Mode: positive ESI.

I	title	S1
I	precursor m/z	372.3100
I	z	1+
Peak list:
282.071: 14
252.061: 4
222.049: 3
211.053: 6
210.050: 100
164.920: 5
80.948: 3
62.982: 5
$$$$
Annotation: Ion formula probably C21H42NO4+. This scan alone may not settle the call. Much of the strong signal is not assigned to this ion. Eluted at 0.6 min.

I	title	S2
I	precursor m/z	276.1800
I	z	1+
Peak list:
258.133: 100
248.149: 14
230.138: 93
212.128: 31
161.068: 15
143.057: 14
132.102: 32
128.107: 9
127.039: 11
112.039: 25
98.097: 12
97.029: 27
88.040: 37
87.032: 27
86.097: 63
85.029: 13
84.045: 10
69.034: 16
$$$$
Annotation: Likely inorganic or metal-containing ion. This scan alone may not settle the call. Eluted at 0.6 min.

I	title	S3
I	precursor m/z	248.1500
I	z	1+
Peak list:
231.104: 12
230.138: 100 (C11H20NO4+ loss of H2O)
224.927: 39
222.019: 14
188.029: 13
177.992: 16
144.997: 25
119.090: 32
118.086: 41 (C5H12NO2+ loss of C6H10O3)
98.097: 33 (C6H12N+ loss of C5H10O5)
90.948: 27
89.940: 12
86.097: 60 (C5H12N+ loss of C6H10O5)
85.048: 24
84.045: 47 (C4H6NO+ loss of C7H16O4)
73.085: 54
72.938: 15
72.081: 85 (C4H10N+ loss of C7H12O5)
$$$$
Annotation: Ion formula probably C11H22NO5+. This scan alone may not settle the call. Eluted at 0.6 min.

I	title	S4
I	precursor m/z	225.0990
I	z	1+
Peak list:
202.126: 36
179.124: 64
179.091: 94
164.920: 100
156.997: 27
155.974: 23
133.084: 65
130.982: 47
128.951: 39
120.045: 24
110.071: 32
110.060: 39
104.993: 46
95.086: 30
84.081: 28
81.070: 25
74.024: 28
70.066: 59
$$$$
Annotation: Likely inorganic or metal-containing ion. This scan alone may not settle the call. Eluted at 0.6 min.

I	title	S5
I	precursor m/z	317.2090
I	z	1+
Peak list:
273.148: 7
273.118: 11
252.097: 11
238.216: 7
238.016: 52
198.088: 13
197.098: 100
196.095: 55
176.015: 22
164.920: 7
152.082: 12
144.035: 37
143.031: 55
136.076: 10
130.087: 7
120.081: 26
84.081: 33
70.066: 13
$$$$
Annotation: Ion formula probably C15H29N2O5+. This scan alone may not settle the call. Much of the strong signal is not assigned to this ion. Eluted at 0.6 min.

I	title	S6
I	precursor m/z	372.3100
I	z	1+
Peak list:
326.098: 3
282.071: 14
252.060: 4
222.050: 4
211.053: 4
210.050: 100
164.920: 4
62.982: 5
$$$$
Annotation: Ion formula probably C21H42NO4+. This scan alone may not settle the call. Much of the strong signal is not assigned to this ion. Eluted at 0.6 min.

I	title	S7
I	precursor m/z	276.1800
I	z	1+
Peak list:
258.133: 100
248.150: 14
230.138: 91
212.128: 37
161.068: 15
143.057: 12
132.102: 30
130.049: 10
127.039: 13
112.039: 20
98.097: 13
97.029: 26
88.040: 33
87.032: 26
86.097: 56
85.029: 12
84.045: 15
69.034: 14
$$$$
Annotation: Likely inorganic or metal-containing ion. This scan alone may not settle the call. Eluted at 0.6 min.

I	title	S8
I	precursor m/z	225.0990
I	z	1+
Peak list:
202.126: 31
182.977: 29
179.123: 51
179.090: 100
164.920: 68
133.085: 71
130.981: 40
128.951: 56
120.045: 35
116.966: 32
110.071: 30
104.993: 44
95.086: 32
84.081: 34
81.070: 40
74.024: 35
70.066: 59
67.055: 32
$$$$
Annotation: Likely inorganic or metal-containing ion. This scan alone may not settle the call. Eluted at 0.7 min.

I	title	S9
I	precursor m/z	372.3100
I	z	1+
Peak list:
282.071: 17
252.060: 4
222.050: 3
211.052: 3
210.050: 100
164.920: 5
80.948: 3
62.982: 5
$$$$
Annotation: Ion formula probably C21H42NO4+. This scan alone may not settle the call. Much of the strong signal is not assigned to this ion. Eluted at 0.7 min.

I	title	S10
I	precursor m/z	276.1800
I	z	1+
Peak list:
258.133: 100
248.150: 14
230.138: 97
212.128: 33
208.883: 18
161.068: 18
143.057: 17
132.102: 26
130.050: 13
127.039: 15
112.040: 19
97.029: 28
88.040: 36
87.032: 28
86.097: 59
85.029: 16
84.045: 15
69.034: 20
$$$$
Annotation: Likely inorganic or metal-containing ion. This scan alone may not settle the call. Eluted at 0.7 min.

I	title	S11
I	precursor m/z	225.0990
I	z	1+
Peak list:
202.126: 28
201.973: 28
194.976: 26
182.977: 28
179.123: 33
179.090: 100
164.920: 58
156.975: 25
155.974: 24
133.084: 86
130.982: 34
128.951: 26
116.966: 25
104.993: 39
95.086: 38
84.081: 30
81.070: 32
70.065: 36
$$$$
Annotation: Likely inorganic or metal-containing ion. This scan alone may not settle the call. Eluted at 0.7 min.

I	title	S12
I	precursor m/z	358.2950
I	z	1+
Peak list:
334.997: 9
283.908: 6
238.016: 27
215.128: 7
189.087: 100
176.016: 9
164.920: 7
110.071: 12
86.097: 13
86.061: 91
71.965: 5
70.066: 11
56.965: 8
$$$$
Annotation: Fragments with one fitting formula: 86.097 C5H12N+, 86.061 C4H8NO+, 70.066 C4H8N+. Eluted at 0.7 min.

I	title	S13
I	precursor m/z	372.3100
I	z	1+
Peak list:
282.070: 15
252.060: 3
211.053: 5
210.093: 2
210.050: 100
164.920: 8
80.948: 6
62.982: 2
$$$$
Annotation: Ion formula probably C21H42NO4+. This scan alone may not settle the call. Much of the strong signal is not assigned to this ion. Eluted at 0.7 min.

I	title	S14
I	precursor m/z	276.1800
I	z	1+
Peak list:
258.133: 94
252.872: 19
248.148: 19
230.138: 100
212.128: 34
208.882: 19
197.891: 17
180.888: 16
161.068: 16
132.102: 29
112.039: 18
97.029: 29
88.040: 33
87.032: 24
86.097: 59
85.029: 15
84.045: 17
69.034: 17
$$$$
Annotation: Likely inorganic or metal-containing ion. This scan alone may not settle the call. Eluted at 0.7 min.

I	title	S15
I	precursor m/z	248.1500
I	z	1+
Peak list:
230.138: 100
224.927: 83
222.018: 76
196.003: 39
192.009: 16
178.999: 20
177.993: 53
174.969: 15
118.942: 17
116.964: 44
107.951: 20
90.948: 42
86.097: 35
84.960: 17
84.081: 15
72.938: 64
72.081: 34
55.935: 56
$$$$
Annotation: Ion formula probably C11H22NO5+. This scan alone may not settle the call. Much of the strong signal is not assigned to this ion. Eluted at 0.7 min.

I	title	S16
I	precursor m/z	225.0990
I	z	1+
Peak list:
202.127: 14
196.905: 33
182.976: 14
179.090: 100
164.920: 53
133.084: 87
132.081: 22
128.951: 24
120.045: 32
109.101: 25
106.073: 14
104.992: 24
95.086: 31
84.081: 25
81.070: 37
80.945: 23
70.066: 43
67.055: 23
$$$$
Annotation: Likely inorganic or metal-containing ion. This scan alone may not settle the call. Eluted at 0.7 min.

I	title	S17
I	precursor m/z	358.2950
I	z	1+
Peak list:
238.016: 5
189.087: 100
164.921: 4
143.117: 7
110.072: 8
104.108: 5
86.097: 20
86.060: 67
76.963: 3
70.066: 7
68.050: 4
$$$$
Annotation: Fragments with one fitting formula: 86.097 C5H12N+, 86.060 C4H8NO+, 70.066 C4H8N+. Commonly read as 86.097 (leucine or isoleucine immonium), though other structures fit. Eluted at 0.7 min.

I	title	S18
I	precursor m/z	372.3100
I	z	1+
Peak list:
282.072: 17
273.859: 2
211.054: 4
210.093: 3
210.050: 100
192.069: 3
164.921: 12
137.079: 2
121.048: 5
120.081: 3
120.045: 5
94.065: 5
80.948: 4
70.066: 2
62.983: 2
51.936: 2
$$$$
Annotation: Ion formula probably C21H42NO4+. This scan alone may not settle the call. Much of the strong signal is not assigned to this ion. Eluted at 0.7 min.

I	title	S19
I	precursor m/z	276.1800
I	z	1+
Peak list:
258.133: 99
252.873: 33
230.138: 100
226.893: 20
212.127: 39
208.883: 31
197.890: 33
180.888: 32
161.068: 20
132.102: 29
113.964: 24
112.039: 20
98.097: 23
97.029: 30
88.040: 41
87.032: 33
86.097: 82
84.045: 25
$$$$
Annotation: Likely inorganic or metal-containing ion. This scan alone may not settle the call. Eluted at 0.7 min.

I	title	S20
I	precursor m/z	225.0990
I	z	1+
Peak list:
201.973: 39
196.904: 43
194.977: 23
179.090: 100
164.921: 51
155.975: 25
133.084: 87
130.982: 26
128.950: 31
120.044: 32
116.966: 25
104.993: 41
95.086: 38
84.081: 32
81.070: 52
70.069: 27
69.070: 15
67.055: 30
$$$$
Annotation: Likely inorganic or metal-containing ion. This scan alone may not settle the call. Eluted at 0.7 min.

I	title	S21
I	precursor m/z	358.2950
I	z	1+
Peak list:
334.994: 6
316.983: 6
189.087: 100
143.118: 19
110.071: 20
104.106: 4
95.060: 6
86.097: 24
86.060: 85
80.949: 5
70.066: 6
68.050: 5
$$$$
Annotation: Fragments with one fitting formula: 86.097 C5H12N+, 86.060 C4H8NO+, 70.066 C4H8N+, 68.050 C4H6N+. Commonly read as 86.097 (leucine or isoleucine immonium), though other structures fit. Eluted at 0.7 min.

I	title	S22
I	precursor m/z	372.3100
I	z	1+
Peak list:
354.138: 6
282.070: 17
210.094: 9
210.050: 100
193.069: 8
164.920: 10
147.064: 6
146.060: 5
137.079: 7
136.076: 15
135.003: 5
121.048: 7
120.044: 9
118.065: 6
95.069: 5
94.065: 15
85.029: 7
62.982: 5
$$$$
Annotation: Ion formula probably C21H42NO4+. This scan alone may not settle the call. Much of the strong signal is not assigned to this ion. Eluted at 0.7 min.

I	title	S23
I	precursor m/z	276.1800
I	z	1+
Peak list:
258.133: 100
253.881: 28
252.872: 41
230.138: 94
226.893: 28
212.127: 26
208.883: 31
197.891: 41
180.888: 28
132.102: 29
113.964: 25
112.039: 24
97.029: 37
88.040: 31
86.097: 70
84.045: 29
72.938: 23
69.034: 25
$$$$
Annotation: Likely inorganic or metal-containing ion. This scan alone may not settle the call. Eluted at 0.7 min.

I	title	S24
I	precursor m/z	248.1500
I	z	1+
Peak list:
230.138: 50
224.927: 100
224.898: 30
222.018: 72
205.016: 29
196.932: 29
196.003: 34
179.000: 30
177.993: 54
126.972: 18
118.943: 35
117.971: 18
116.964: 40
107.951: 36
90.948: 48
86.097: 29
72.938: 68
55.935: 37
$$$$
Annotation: Ion formula probably C11H22NO5+. This scan alone may not settle the call. Much of the strong signal is not assigned to this ion. Eluted at 0.7 min.

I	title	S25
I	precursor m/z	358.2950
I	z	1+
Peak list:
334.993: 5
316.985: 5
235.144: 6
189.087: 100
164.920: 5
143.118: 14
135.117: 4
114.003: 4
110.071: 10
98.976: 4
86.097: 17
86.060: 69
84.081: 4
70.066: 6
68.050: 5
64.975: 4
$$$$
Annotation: Ion formula probably C20H40NO4+. This spectrum alone may not be enough to confirm it. Much of the strong signal is not assigned to this ion. Eluted at 0.7 min.

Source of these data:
Source: Papio
Mass spectrometer: Q Exactive
Preparation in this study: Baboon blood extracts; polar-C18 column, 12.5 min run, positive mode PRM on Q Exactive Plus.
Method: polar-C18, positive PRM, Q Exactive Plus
Material: blood
Project: Massive UTEP BB Pos PRM 04192019
